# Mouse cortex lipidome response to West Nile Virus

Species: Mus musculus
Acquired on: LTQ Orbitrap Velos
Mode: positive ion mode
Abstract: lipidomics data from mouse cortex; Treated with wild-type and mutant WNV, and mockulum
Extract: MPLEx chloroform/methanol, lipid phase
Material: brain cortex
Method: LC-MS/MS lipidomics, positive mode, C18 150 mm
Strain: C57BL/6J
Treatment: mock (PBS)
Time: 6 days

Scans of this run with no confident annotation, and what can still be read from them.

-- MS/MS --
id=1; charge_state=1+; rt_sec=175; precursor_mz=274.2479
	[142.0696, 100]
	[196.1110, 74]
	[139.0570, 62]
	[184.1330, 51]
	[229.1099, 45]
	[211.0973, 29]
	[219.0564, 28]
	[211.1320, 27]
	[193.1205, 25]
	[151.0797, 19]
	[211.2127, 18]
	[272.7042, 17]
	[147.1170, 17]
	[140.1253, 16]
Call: Formula: undetermined. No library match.

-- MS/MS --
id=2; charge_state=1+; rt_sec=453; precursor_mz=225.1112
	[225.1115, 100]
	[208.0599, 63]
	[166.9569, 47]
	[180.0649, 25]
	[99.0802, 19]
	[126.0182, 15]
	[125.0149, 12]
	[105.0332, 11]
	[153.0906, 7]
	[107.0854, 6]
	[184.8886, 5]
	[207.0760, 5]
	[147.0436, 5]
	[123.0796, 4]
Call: Best ion formula, uncertain: C12H17O4+. This spectrum alone may not be enough to confirm it.

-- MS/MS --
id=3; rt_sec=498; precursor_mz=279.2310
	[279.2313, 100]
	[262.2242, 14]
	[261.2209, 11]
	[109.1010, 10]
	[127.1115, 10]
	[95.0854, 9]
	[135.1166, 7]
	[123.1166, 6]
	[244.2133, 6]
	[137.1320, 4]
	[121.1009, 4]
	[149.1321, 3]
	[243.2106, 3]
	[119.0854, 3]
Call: Ion formula C18H31O2+; adduct and structure open. Likely class: Fatty Acyls.
Annotated peaks: 95.0854 C7H11+; 109.1010 C8H13+; 119.0854 C9H11+; 121.1009 C9H13+; 123.1166 C9H15+; 127.1115 C8H15O+; 135.1166 C10H15+; 137.1320 C10H17+; 149.1321 C11H17+; 243.2106 C18H27+ (2 H2O lost); 261.2209 C18H29O+ (H2O lost); 279.2313 C18H31O2+ precursor

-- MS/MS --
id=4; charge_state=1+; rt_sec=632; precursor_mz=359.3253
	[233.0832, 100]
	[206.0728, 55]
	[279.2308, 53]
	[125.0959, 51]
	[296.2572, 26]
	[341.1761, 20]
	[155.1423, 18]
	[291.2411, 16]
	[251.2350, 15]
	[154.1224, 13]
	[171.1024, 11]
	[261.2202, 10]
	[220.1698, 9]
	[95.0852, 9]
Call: Small ions: 154.1224 C9H16NO+, 125.0959 C8H13O+, 95.0852 C7H11+. Formula: undetermined. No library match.

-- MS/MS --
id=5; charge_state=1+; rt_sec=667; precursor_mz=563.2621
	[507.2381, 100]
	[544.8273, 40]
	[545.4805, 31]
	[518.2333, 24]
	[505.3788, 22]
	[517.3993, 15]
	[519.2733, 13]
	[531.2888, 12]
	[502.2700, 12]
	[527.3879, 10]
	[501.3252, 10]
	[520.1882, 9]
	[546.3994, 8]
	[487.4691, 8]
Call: Best ion formula, uncertain: C34H35N4O4+.

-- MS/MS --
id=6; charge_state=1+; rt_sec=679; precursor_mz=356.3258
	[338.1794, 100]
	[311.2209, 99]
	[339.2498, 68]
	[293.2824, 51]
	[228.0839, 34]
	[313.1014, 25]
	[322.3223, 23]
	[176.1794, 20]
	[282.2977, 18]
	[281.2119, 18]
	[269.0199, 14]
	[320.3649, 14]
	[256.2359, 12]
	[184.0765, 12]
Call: Best ion formula, uncertain: C20H42N3O2+. This ion alone may not settle the call. Some main peaks are unassigned, so the spectrum may be mixed.

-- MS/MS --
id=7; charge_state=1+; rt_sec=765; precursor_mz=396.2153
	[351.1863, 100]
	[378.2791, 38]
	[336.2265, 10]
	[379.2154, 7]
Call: Best ion formula, uncertain: C24H30NO4+.

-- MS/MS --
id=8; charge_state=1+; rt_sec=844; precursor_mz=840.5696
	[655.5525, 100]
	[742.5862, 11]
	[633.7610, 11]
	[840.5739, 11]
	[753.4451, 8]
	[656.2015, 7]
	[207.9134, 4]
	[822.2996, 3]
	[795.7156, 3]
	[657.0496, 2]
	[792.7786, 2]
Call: Tentatively the lipid PS 38:1 (C44H84NO10P, [M+Na]+).
